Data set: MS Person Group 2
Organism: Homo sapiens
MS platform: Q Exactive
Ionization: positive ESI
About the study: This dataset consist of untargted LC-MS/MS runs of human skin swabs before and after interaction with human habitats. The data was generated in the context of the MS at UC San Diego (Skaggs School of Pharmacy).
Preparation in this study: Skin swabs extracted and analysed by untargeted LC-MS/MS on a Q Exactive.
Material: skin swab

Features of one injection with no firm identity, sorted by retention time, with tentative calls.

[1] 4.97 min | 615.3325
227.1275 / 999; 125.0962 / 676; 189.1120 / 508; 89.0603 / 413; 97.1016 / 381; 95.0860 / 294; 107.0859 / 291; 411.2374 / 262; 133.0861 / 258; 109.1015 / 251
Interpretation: Low-mass fragments fit 133.0861 C6H13O3+, 125.0962 C8H13O+, 109.1015 C8H13+, 107.0859 C8H11+, 97.1016 C7H13+, 95.0860 C7H11+, 89.0603 C4H9O2+.

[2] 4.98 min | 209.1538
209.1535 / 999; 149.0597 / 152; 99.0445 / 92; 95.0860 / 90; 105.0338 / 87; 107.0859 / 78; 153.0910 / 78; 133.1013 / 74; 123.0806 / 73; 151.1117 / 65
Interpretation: Likely formula C13H20O2 ([M+H]+, ion C13H21O2+). Estimated probability 0.82.
Structure candidates for C13H20O2 [M+H]+, most likely first: CC(=O)C=CC12OC1(C)CCCC2(C)C 0.06; CC1=CC(=O)CC(C)(C)C1C=CC(C)O 0.06; other 0.88
Peak formulas, by exact mass: 95.0860 C7H11+; 99.0445 C5H7O2+; 105.0338 C7H5O+; 107.0859 C8H11+; 123.0806 C8H11O+; 133.1013 C10H13+; 151.1117 C10H15O+; 153.0910 C9H13O2+; 209.1535 C13H21O2+ precursor

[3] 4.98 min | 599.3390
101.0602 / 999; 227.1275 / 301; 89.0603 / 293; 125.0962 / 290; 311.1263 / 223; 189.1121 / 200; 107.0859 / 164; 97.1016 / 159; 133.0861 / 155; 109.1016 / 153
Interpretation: Low-mass fragments fit 133.0861 C6H13O3+, 125.0962 C8H13O+, 109.1016 C8H13+, 107.0859 C8H11+, 101.0602 C5H9O2+, 97.1016 C7H13+, 89.0603 C4H9O2+. Tentative formulas, best first: C26H51N2O13+ (score 0.20, explains 94%).

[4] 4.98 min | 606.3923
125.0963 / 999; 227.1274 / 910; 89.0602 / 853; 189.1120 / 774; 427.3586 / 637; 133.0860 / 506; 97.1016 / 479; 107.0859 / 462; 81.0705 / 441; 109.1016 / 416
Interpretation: Low-mass fragments fit 133.0860 C6H13O3+, 125.0963 C8H13O+, 109.1016 C8H13+, 107.0859 C8H11+, 97.1016 C7H13+, 89.0602 C4H9O2+, 81.0705 C6H9+.

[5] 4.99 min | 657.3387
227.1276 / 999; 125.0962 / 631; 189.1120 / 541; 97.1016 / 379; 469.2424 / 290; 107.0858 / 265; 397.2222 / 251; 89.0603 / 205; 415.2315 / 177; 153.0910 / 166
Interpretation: Low-mass fragments fit 125.0962 C8H13O+, 107.0858 C8H11+, 97.1016 C7H13+, 89.0603 C4H9O2+. Tentative formulas, best first: C35H49N2O10+ (score 0.16, explains 92%).

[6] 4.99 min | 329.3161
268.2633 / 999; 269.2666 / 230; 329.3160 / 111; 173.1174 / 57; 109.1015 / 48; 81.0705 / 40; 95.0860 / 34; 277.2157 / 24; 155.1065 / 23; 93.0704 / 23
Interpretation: [M+H]+ of C19H40N2O2; probably N,N-dimethyl-3-(tetradecanoylamino)propan-1-amine oxide, CCCCCCCCCCCCCC(=O)NCCC[N+](C)(C)[O-] or a near isomer. Class: Fatty Acyls. Estimated probability 0.71.
Structure candidates for C19H40N2O2 [M+H]+, most likely first: N,N-dimethyl-3-(tetradecanoylamino)propan-1-amine oxide, CCCCCCCCCCCCCC(=O)NCCC[N+](C)(C)[O-] 0.71; other 0.29
Peak formulas, by exact mass: 81.0705 C6H9+; 109.1015 C8H13+; 268.2633 C17H34NO+; 329.3160 C19H41N2O2+ precursor

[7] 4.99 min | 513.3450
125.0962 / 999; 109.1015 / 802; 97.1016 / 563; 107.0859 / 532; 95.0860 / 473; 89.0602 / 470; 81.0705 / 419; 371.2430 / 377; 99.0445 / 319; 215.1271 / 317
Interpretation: Low-mass fragments fit 125.0962 C8H13O+, 109.1015 C8H13+, 107.0859 C8H11+, 99.0445 C5H7O2+, 97.1016 C7H13+, 95.0860 C7H11+, 89.0602 C4H9O2+, 81.0705 C6H9+.

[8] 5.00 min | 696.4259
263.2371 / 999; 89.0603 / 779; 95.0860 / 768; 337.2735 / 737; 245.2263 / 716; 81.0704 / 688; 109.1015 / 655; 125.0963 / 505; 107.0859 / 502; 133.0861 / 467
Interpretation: Low-mass fragments fit 133.0861 C6H13O3+, 125.0963 C8H13O+, 109.1015 C8H13+, 107.0859 C8H11+, 95.0860 C7H11+, 89.0603 C4H9O2+, 81.0704 C6H9+.

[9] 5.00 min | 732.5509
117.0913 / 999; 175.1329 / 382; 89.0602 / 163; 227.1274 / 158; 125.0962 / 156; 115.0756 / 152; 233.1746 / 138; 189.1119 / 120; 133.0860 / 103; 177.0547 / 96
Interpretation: Tentatively PPG (12), CC(O)COC(C)COC(C)COC(C)COC(C)COC(C)COC(C)COC(C)COC(C)COC(C)COC(C)COC(C)CO (C36H74O13, [M+NH4]+). Class: Organooxygen compounds. Estimated probability 0.69.
Structure candidates for C36H74O13 [M+NH4]+, most likely first: PPG (12), CC(O)COC(C)COC(C)COC(C)COC(C)COC(C)COC(C)COC(C)COC(C)COC(C)COC(C)COC(C)CO 0.69; OCCCOCCCOCCCOCCCOCCCOCCCOCCCOCCCOCCCOCCCOCCCOCCCO 0.05; other 0.26
Peak formulas, by exact mass: 89.0602 C4H9O2+; 115.0756 C6H11O2+; 117.0913 C6H13O2+; 125.0962 C8H13O+; 133.0860 C6H13O3+; 175.1329 C9H19O3+; 177.0547 C10H9O3+; 189.1119 C9H17O4+; 227.1274 C12H19O4+; 233.1746 C12H25O4+

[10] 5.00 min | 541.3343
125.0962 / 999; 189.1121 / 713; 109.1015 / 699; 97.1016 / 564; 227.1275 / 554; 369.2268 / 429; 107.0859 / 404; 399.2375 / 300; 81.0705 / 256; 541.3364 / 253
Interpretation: Best ion formula, uncertain: C27H50NaO9+. The call may need more than this one scan. Estimated probability 0.76.
Structure candidates for C27H50O9 [M+Na]+, most likely first: CCCCCCCCC(CC(=O)O)OC(=O)CC(CCCCCCC)OC1OC(C)C(O)C(O)C1O (in silico) 0.10; CCCCCCCC(CC(=O)OC)OC(=O)CC(CCCCCCC)OC1OC(C)C(O)C(O)C1O (in silico) 0.04; other 0.86
Peak formulas, by exact mass: 81.0705 C6H9+; 97.1016 C7H13+; 107.0859 C8H11+; 109.1015 C8H13+; 125.0962 C8H13O+; 189.1121 C9H17O4+; 227.1275 C12H19O4+; 369.2268 C20H33O6+; 399.2375 C21H35O7+; 541.3364 C27H50NaO9+ precursor

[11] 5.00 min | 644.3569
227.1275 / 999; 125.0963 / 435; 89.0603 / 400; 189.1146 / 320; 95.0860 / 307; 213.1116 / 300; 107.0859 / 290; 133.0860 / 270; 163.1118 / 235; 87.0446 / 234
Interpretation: Low-mass fragments fit 163.1118 C11H15O+, 133.0860 C6H13O3+, 125.0963 C8H13O+, 107.0859 C8H11+, 95.0860 C7H11+, 89.0603 C4H9O2+, 87.0446 C4H7O2+.

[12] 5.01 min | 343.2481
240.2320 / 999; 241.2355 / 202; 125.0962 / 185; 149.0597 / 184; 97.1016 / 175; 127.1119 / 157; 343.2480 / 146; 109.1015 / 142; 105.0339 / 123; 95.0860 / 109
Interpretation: Composition C19H35O5+; not identified further. Another ion of the same compound would help confirm this.

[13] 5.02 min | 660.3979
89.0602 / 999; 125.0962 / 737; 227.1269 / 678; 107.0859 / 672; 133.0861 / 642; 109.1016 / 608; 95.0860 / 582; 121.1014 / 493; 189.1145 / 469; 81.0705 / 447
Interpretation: Low-mass fragments fit 133.0861 C6H13O3+, 125.0962 C8H13O+, 121.1014 C9H13+, 109.1016 C8H13+, 107.0859 C8H11+, 95.0860 C7H11+, 89.0602 C4H9O2+, 81.0705 C6H9+.

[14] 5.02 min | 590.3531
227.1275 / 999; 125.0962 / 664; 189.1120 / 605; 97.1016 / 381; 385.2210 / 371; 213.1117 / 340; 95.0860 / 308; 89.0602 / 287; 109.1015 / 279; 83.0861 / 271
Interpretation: Best ion formula, uncertain: C29H52NO11+. This scan alone may not settle the call. Estimated probability 0.67.
Peak formulas, by exact mass: 83.0861 C6H11+; 89.0602 C4H9O2+; 95.0860 C7H11+; 97.1016 C7H13+; 109.1015 C8H13+; 125.0962 C8H13O+; 189.1120 C9H17O4+; 213.1117 C11H17O4+; 227.1275 C12H19O4+

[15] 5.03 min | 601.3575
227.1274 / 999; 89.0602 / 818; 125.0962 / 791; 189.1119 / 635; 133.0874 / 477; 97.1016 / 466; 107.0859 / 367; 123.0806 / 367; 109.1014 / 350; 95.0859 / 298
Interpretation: Best ion formula, uncertain: C31H53O11+. Another ion of the same compound would help confirm this. Estimated probability 0.65.
Peak formulas, by exact mass: 89.0602 C4H9O2+; 95.0859 C7H11+; 97.1016 C7H13+; 107.0859 C8H11+; 109.1014 C8H13+; 123.0806 C8H11O+; 125.0962 C8H13O+; 189.1119 C9H17O4+; 227.1274 C12H19O4+

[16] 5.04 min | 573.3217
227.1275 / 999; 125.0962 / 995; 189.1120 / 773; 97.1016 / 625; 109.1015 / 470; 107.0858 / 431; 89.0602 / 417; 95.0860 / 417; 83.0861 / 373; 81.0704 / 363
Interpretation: Low-mass fragments fit 125.0962 C8H13O+, 109.1015 C8H13+, 107.0858 C8H11+, 97.1016 C7H13+, 95.0860 C7H11+, 89.0602 C4H9O2+, 83.0861 C6H11+, 81.0704 C6H9+.

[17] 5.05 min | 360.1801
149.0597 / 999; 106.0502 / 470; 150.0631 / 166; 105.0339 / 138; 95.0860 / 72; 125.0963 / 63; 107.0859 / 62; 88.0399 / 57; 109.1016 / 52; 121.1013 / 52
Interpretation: Best ion formula, uncertain: C20H26NO5+. This scan alone may not settle the call. Estimated probability 0.63.
Peak formulas, by exact mass: 95.0860 C7H11+; 105.0339 C7H5O+; 107.0859 C8H11+; 109.1016 C8H13+; 121.1013 C9H13+; 125.0963 C8H13O+; 149.0597 C9H9O2+

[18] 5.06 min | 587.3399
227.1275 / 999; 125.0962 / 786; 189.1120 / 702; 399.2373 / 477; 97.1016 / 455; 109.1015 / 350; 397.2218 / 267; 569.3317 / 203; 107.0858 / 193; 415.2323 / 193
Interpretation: Best ion formula, uncertain: C30H51O11+.
Peak formulas, by exact mass: 97.1016 C7H13+; 107.0858 C8H11+; 109.1015 C8H13+; 125.0962 C8H13O+; 189.1120 C9H17O4+; 227.1275 C12H19O4+; 397.2218 C21H33O7+; 399.2373 C21H35O7+; 415.2323 C21H35O8+; 569.3317 C30H49O10+

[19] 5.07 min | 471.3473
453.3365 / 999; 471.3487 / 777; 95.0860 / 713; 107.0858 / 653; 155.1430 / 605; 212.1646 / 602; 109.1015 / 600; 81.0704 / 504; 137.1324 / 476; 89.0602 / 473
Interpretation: Likely formula C30H46O4 ([M+H]+, ion C30H47O4+). Estimated probability 0.89.
Peak formulas, by exact mass: 81.0704 C6H9+; 95.0860 C7H11+; 107.0858 C8H11+; 109.1015 C8H13+; 137.1324 C10H17+; 155.1430 C10H19O+; 453.3365 C30H45O3+; 471.3487 C30H47O4+ precursor

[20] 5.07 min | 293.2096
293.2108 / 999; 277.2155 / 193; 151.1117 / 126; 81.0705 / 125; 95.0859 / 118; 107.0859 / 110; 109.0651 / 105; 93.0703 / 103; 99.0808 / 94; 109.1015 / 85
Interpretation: Composition C18H29O3+; not identified further. Class: Fatty Acyls. Estimated probability 1.00.
Peak formulas, by exact mass: 81.0705 C6H9+; 93.0703 C7H9+; 95.0859 C7H11+; 99.0808 C6H11O+; 107.0859 C8H11+; 109.0651 C7H9O+; 109.1015 C8H13+; 151.1117 C10H15O+; 293.2108 C18H29O3+ precursor

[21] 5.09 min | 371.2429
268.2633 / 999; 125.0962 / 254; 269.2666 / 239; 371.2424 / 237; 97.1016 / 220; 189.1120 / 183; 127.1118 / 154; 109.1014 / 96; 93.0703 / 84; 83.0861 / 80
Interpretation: Likely formula C20H34O6 ([M+H]+, ion C20H35O6+). Much of the strong signal is not assigned to this ion.

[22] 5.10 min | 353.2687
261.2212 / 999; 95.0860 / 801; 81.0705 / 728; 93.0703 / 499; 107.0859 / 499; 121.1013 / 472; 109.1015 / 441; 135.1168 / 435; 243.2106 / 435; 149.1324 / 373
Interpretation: Tentatively the lipid MG 18:3 (C21H36O4, [M+H]+). Estimated probability 0.56.
Peak formulas, by exact mass: 81.0705 C6H9+; 93.0703 C7H9+; 95.0860 C7H11+; 107.0859 C8H11+; 109.1015 C8H13+; 121.1013 C9H13+; 135.1168 C10H15+; 149.1324 C11H17+; 243.2106 C18H27+; 261.2212 C18H29O+

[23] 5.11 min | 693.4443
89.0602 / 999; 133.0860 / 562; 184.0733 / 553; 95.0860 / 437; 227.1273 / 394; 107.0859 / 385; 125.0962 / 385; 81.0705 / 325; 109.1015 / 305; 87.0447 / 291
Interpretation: Low-mass fragments fit 133.0860 C6H13O3+, 125.0962 C8H13O+, 109.1015 C8H13+, 107.0859 C8H11+, 95.0860 C7H11+, 89.0602 C4H9O2+, 87.0447 C4H7O2+, 81.0705 C6H9+. Tentative formulas, best first: C34H66N2O10P+ (score 0.12, explains 100%).

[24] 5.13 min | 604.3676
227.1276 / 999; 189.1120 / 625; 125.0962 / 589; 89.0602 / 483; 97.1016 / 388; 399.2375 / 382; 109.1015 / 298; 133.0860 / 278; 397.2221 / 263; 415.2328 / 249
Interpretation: Best ion formula, uncertain: C30H54NO11+.
Peak formulas, by exact mass: 89.0602 C4H9O2+; 97.1016 C7H13+; 109.1015 C8H13+; 125.0962 C8H13O+; 133.0860 C6H13O3+; 189.1120 C9H17O4+; 227.1276 C12H19O4+; 397.2221 C21H33O7+; 399.2375 C21H35O7+; 415.2328 C21H35O8+

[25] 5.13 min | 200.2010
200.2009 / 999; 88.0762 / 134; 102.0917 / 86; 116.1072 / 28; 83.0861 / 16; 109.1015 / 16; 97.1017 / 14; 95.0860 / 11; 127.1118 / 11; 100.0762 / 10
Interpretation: [M+H]+ of C12H25NO; probably Dodecanamide, CCCCCCCCCCCC(N)=O or a near isomer. Class: Fatty Acyls. Estimated probability 0.81.
Structure candidates for C12H25NO [M+H]+, most likely first: Dodecanamide, CCCCCCCCCCCC(N)=O 0.81; other 0.19
Peak formulas, by exact mass: 83.0861 C6H11+; 88.0762 C4H10NO+; 95.0860 C7H11+; 97.1017 C7H13+; 100.0762 C5H10NO+; 102.0917 C5H12NO+; 109.1015 C8H13+; 116.1072 C6H14NO+; 127.1118 C8H15O+; 200.2009 C12H26NO+ precursor

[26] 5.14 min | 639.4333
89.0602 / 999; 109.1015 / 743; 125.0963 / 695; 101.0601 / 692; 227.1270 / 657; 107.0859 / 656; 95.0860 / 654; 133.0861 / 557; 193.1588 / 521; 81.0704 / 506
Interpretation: Low-mass fragments fit 133.0861 C6H13O3+, 125.0963 C8H13O+, 109.1015 C8H13+, 107.0859 C8H11+, 101.0601 C5H9O2+, 95.0860 C7H11+, 89.0602 C4H9O2+, 81.0704 C6H9+. Tentative formulas, best first: C33H59N4O8+ (score 0.20, explains 100%).

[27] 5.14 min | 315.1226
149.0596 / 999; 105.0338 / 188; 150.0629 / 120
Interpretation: [M+H]+ of C18H18O5; probably Diethylene glycol dibenzoate, O=C(OCCOCCOC(=O)c1ccccc1)c1ccccc1 or a near isomer. Estimated probability 0.89.
Structure candidates for C18H18O5 [M+H]+, most likely first: Diethylene glycol dibenzoate, O=C(OCCOCCOC(=O)c1ccccc1)c1ccccc1 0.42; other 0.58
Peak formulas, by exact mass: 105.0338 C7H5O+; 149.0596 C9H9O2+

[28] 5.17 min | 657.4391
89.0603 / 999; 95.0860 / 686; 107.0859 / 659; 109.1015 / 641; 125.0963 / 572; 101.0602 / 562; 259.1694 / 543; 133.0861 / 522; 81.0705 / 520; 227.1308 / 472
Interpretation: Low-mass fragments fit 133.0861 C6H13O3+, 125.0963 C8H13O+, 109.1015 C8H13+, 107.0859 C8H11+, 101.0602 C5H9O2+, 95.0860 C7H11+, 89.0603 C4H9O2+, 81.0705 C6H9+.

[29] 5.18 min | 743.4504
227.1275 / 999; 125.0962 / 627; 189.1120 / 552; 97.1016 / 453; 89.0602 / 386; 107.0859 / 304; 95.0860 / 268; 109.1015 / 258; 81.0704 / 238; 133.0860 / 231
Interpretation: Low-mass fragments fit 133.0860 C6H13O3+, 125.0962 C8H13O+, 109.1015 C8H13+, 107.0859 C8H11+, 97.1016 C7H13+, 95.0860 C7H11+, 89.0602 C4H9O2+, 81.0704 C6H9+.

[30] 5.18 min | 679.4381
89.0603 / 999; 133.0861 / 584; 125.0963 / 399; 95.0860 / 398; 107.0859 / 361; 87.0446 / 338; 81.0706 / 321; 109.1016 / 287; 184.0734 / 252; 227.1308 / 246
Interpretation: Low-mass fragments fit 133.0861 C6H13O3+, 125.0963 C8H13O+, 109.1016 C8H13+, 107.0859 C8H11+, 95.0860 C7H11+, 89.0603 C4H9O2+, 87.0446 C4H7O2+, 81.0706 C6H9+. Tentative formulas, best first: C33H63N2O12+ (score 0.10, explains 96%).

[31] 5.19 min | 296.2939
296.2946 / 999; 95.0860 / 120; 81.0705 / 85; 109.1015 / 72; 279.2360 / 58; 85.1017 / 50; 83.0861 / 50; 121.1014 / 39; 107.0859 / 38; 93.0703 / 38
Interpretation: Low-mass fragments fit 109.1015 C8H13+, 95.0860 C7H11+, 93.0703 C7H9+, 85.1017 C6H13+, 83.0861 C6H11+, 81.0705 C6H9+. Tentative formulas, best first: C19H38NO+ (score 0.45, explains 90%).

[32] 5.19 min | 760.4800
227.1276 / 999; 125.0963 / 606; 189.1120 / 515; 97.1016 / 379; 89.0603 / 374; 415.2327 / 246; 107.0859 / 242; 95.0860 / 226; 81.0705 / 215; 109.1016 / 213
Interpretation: Low-mass fragments fit 125.0963 C8H13O+, 109.1016 C8H13+, 107.0859 C8H11+, 97.1016 C7H13+, 95.0860 C7H11+, 89.0603 C4H9O2+, 81.0705 C6H9+.

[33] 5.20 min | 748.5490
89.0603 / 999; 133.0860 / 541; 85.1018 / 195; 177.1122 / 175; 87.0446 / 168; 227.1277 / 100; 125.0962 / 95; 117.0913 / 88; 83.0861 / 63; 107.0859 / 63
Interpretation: Tentative formulas, best first: C40H79NO9P+ (score 0.80, explains 94%). The first would be C40H78NO9P as [M+H]+. Under C40H79NO9P+: fragments: 227.1277 C12H19O4+, 125.0962 C8H13O+, 117.0913 C6H13O2+, 107.0859 C8H11+, 87.0446 C4H7O2+, 85.1018 C6H13+, 83.0861 C6H11+.

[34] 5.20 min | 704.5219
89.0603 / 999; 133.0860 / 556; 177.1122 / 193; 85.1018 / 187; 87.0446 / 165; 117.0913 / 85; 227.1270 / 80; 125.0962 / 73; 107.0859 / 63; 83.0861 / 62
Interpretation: Tentative formulas, best first: C38H75NO8P+ (score 0.79, explains 89%). The first would be C38H74NO8P as [M+H]+. Under C38H75NO8P+: peaks explained: 125.0962 C8H13O+, 117.0913 C6H13O2+, 107.0859 C8H11+, 87.0446 C4H7O2+, 85.1018 C6H13+, 83.0861 C6H11+.
